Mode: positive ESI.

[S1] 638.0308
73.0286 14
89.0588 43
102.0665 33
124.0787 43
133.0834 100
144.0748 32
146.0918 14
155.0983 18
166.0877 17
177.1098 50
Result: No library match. No confident formula. By mass alone: 144.0748 C5H10N3O2+, 89.0588 C4H9O2+, 73.0286 C3H5O2+. RT 4.4 min.

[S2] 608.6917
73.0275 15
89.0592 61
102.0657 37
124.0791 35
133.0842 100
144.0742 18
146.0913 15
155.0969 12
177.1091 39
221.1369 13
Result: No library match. No confident formula. By mass alone: 89.0592 C4H9O2+, 73.0275 C3H5O2+. RT 4.4 min.

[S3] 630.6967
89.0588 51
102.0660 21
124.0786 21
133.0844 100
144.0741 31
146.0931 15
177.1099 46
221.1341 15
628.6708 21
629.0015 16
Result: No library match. No confident formula. By mass alone: 89.0588 C4H9O2+. RT 4.4 min.

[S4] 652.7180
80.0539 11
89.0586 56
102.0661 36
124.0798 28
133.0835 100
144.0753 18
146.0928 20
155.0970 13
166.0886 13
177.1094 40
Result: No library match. No confident formula. By mass alone: 89.0586 C4H9O2+. RT 4.4 min.

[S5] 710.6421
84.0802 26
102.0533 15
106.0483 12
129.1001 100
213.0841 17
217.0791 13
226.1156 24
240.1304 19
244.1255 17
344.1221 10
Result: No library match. No confident formula. By mass alone: 106.0483 C3H8NO3+, 102.0533 C4H8NO2+, 84.0802 C5H10N+. RT 3.0 min.

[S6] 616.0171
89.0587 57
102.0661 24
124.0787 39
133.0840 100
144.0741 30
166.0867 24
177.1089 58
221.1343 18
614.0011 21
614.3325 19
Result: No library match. No confident formula. By mass alone: 89.0587 C4H9O2+. RT 4.4 min.

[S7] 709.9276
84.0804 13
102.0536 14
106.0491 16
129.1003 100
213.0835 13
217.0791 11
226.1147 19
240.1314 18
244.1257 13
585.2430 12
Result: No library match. No confident formula. By mass alone: 106.0491 C3H8NO3+, 102.0536 C4H8NO2+, 84.0804 C5H10N+. RT 2.9 min.

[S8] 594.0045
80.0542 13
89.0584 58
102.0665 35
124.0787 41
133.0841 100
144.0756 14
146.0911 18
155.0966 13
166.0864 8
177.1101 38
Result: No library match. No confident formula. By mass alone: 89.0584 C4H9O2+. RT 4.3 min.

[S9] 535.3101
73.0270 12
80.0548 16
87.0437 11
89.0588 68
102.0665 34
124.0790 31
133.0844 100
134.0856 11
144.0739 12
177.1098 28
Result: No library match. No confident formula. By mass alone: 89.0588 C4H9O2+, 87.0437 C4H7O2+, 73.0270 C3H5O2+. RT 4.3 min.

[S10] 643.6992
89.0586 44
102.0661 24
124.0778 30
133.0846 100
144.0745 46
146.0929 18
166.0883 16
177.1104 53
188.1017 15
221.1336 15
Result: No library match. No confident formula. By mass alone: 89.0586 C4H9O2+. RT 4.4 min.

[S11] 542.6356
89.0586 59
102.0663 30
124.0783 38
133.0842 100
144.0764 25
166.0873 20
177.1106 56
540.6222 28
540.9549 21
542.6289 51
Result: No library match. No confident formula. By mass alone: 89.0586 C4H9O2+. RT 4.3 min.

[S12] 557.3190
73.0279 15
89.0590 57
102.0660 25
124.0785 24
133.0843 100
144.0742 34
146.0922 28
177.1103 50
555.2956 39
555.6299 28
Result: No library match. No confident formula. By mass alone: 89.0590 C4H9O2+, 73.0279 C3H5O2+. RT 4.3 min.

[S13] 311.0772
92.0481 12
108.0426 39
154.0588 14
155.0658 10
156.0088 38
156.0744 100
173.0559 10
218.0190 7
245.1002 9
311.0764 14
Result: The ion is C12H15N4O4S+. This scan alone may not settle the call. Some main peaks are unassigned, so the spectrum may be mixed. RT 3.8 min.

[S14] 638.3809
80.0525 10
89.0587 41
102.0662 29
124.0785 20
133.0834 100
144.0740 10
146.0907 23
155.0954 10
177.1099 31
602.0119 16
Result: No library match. No confident formula. By mass alone: 89.0587 C4H9O2+. RT 4.4 min.

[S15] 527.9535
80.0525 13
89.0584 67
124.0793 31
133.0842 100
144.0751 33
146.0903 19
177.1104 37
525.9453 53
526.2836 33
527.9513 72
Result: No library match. No confident formula. By mass alone: 89.0584 C4H9O2+. RT 4.2 min.

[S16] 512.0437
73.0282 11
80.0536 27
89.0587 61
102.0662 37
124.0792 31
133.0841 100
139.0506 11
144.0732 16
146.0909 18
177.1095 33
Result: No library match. No confident formula. By mass alone: 89.0587 C4H9O2+, 73.0282 C3H5O2+. RT 4.4 min.

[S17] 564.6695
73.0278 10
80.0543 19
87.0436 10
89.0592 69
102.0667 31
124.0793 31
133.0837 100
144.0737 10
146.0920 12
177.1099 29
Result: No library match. No confident formula. By mass alone: 89.0592 C4H9O2+, 87.0436 C4H7O2+, 73.0278 C3H5O2+. RT 4.3 min.

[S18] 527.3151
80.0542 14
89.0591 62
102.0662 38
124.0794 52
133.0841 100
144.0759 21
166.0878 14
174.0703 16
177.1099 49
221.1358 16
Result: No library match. No confident formula. By mass alone: 89.0591 C4H9O2+. RT 4.5 min.

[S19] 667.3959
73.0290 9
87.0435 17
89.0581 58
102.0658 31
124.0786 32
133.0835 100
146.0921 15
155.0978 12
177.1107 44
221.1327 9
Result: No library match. No confident formula. By mass alone: 89.0581 C4H9O2+, 87.0435 C4H7O2+, 73.0290 C3H5O2+. RT 4.4 min.

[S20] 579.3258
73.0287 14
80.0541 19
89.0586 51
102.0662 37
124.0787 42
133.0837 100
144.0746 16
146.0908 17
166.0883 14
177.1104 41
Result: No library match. No confident formula. By mass alone: 144.0746 C5H10N3O2+, 89.0586 C4H9O2+, 73.0287 C3H5O2+. RT 4.3 min.

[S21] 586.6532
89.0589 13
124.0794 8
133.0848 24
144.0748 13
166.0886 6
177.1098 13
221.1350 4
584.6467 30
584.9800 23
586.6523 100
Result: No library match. No confident formula. By mass alone: 144.0748 C5H10N3O2+, 89.0589 C4H9O2+. RT 4.3 min.

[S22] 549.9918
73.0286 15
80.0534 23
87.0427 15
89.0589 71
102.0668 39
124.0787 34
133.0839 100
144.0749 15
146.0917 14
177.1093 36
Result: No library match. No confident formula. By mass alone: 144.0749 C5H10N3O2+, 89.0589 C4H9O2+, 87.0427 C4H7O2+, 73.0286 C3H5O2+. RT 4.3 min.

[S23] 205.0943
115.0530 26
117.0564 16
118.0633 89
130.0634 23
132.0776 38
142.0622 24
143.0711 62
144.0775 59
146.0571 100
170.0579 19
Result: The ion is C11H13N2O2+. This scan alone may not settle the call. RT 0.8 min.

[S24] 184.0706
71.0730 6
86.0957 14 C5H12N+ (H3PO4 lost)
91.0524 4
98.9827 87 H4O4P+ (C5H11N lost)
104.1060 8 C5H14NO+ (HPO3 lost)
119.0476 4
124.9973 100
136.0720 7
166.0587 6
184.0713 17 precursor
Result: The ion is C5H15NO4P+. RT 0.3 min.

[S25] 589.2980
343.1619 100
344.1654 23
345.1683 3
464.2121 3
465.2160 3
466.2299 6 C26H32N3O5+
467.2321 5
589.2950 14 precursor
Result: [M+H]+ of C33H40N4O6; best candidate, uncertain: C=CC1=C(C)C(CC2=NC(=Cc3[nH]c(CC4NC(=O)C(C)=C4CC)c(C)c3CCC(=O)O)C(CCC(=O)O)=C2C)NC1=O. Likely class: Tetrapyrroles and derivatives. RT 4.0 min.
Candidates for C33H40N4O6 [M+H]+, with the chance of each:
C=CC1=C(C)C(CC2=NC(=Cc3[nH]c(CC4NC(=O)C(C)=C4CC)c(C)c3CCC(=O)O)C(CCC(=O)O)=C2C)NC1=O, p=59%
other, p=41%

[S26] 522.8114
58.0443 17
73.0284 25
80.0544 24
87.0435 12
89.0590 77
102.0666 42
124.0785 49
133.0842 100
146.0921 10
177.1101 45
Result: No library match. No confident formula. By mass alone: 89.0590 C4H9O2+, 87.0435 C4H7O2+, 73.0284 C3H5O2+. RT 4.5 min.

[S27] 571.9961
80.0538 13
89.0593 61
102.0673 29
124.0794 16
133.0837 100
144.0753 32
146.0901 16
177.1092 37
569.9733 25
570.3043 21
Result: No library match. No confident formula. By mass alone: 89.0593 C4H9O2+. RT 4.3 min.

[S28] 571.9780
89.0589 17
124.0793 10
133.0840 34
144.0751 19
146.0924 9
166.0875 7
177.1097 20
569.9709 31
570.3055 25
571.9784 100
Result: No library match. No confident formula. By mass alone: 89.0589 C4H9O2+. RT 4.3 min.

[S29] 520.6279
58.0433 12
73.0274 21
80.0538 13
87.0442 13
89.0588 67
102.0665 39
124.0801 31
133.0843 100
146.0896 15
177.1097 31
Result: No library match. No confident formula. By mass alone: 89.0588 C4H9O2+, 87.0442 C4H7O2+, 73.0274 C3H5O2+. RT 4.2 min.

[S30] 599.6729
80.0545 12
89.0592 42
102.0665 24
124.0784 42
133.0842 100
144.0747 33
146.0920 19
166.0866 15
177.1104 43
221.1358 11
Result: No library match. No confident formula. By mass alone: 144.0747 C5H10N3O2+, 89.0592 C4H9O2+. RT 4.3 min.

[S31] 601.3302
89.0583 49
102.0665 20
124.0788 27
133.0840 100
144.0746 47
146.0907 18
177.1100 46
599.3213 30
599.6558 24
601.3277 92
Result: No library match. No confident formula. By mass alone: 144.0746 C5H10N3O2+, 89.0583 C4H9O2+. RT 4.3 min.

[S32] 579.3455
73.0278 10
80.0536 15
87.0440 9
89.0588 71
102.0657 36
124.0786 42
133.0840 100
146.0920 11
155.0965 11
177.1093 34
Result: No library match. No confident formula. By mass alone: 89.0588 C4H9O2+, 87.0440 C4H7O2+, 73.0278 C3H5O2+. RT 4.3 min.

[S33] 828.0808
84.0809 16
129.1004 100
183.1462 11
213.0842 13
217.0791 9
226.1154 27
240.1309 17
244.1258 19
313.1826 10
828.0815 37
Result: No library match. No confident formula. By mass alone: 84.0809 C5H10N+. RT 2.9 min.

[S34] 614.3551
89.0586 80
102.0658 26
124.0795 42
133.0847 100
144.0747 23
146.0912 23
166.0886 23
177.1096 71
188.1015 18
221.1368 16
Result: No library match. No confident formula. By mass alone: 144.0747 C5H10N3O2+, 89.0586 C4H9O2+. RT 4.4 min.

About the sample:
Species: Homo sapiens
Mass spectrometer: impact
Material: intestinal biopsy
Clinical group: inflammatory bowel disease
